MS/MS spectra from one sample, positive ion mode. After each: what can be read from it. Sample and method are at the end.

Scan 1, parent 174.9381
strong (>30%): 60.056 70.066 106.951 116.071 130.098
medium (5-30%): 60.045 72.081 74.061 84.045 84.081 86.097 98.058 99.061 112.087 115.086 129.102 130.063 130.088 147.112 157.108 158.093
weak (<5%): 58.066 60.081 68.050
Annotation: Unassigned. Elutes at 1.1 min.

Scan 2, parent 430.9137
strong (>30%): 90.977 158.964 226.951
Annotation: Probably not a sample metabolite as such: salt cluster ion, C6H6O12Na7+. (p = 0.84). Elutes at 1.1 min.

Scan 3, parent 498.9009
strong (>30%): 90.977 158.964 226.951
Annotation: Probably not a sample metabolite as such: salt cluster ion, C7H3O10F6Na6+. (p = 0.96). Elutes at 1.1 min.

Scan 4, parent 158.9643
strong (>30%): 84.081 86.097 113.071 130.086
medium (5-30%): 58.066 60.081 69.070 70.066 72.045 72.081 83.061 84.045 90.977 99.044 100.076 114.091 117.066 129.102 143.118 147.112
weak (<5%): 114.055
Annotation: No confident match or formula. Elutes at 1.1 min.

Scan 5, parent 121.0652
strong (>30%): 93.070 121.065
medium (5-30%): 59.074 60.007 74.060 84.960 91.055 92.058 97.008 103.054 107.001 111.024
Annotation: Composition C8H9O+; not identified further. Elutes at 1.4 min.

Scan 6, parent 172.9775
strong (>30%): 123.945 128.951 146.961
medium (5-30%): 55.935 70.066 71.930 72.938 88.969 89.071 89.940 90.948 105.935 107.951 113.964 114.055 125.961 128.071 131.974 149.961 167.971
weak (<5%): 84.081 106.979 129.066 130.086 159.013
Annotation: Reads as inorganic or metal-containing ion. (p = 0.80). Elutes at 1.4 min.

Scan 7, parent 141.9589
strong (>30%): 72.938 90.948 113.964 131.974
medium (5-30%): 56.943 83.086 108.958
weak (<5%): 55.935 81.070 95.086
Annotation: Reads as inorganic or metal-containing ion. (p = 0.80). Elutes at 1.4 min.

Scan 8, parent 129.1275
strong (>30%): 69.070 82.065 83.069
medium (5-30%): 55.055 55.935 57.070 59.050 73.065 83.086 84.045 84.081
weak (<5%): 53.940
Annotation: Ion C8H17O+, likely [M+H]+ of C8H16O; structure open. Elutes at 1.4 min.

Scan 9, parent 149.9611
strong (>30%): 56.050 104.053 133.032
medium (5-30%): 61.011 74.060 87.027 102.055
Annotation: No annotation. Elutes at 1.4 min.

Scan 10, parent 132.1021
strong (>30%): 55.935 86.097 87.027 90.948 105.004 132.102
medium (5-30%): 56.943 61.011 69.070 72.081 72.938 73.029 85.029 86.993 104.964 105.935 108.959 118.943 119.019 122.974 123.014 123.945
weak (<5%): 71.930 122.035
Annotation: Ion C6H14NO2+, likely [M+H]+ of C6H13NO2; structure open. Much of the strong signal is not assigned to this ion. Elutes at 1.4 min.

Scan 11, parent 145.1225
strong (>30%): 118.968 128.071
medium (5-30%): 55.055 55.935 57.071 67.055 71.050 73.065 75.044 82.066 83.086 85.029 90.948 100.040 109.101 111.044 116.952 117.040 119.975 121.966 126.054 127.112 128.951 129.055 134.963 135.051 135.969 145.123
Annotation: Ion C8H17O2+, likely [M+H]+ of C8H16O2; structure open. Much of the strong signal is not assigned to this ion. Elutes at 1.4 min.

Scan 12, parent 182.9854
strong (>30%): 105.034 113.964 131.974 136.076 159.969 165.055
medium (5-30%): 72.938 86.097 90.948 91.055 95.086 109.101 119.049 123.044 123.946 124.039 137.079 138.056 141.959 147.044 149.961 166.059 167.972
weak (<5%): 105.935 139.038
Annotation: Probably not a sample metabolite as such: iron adduct ion, FeC5H7N2O2+. (p = 0.77). Elutes at 1.4 min.

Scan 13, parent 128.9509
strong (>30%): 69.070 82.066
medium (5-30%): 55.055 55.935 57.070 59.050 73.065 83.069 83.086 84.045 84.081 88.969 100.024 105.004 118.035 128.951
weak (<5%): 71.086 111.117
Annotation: Tentative composition C2H3Cl2O2+. This spectrum alone may not be enough to confirm it. Much of the strong signal is not assigned to this ion. Elutes at 1.5 min.

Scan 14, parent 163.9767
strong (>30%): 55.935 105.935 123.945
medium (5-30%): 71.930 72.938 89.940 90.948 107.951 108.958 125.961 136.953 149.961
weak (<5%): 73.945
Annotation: Reads as inorganic or metal-containing ion. (p = 0.80). Elutes at 1.5 min.

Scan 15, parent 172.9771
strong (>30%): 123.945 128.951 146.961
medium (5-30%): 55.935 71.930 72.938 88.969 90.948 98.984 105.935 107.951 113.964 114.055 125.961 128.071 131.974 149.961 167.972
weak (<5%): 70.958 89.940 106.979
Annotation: Reads as inorganic or metal-containing ion. (p = 0.80). Elutes at 1.5 min.

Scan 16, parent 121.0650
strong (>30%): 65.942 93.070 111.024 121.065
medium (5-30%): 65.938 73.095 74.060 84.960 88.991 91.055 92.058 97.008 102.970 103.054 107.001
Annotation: Composition C8H9O+; not identified further. Elutes at 1.5 min.

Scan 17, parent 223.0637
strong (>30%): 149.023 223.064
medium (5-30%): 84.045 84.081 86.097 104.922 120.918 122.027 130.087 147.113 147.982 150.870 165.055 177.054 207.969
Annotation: Small ions: 84.081 C5H10N+, 84.045 C4H6NO+. Elutes at 1.5 min.

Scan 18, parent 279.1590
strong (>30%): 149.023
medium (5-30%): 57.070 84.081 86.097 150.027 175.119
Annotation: Small ions: 86.097 C5H12N+, 84.081 C5H10N+, 57.070 C4H9+. Elutes at 1.5 min.

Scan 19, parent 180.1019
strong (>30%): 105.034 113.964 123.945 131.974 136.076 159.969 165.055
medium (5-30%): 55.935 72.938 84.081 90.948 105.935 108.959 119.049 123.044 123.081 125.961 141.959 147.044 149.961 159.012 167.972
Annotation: Ion C10H14NO2+, likely [M+H]+ of C10H13NO2; structure open. Much of the strong signal is not assigned to this ion. Elutes at 1.5 min.

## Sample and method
Source: Pavona decussata
Mass spectrometer: ThermoTM Q-ExactiveTM mass spectrometer
Study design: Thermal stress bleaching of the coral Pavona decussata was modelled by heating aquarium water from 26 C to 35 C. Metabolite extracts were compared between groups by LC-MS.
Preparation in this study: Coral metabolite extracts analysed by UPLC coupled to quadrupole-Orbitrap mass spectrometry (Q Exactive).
Run details: material: coral
Data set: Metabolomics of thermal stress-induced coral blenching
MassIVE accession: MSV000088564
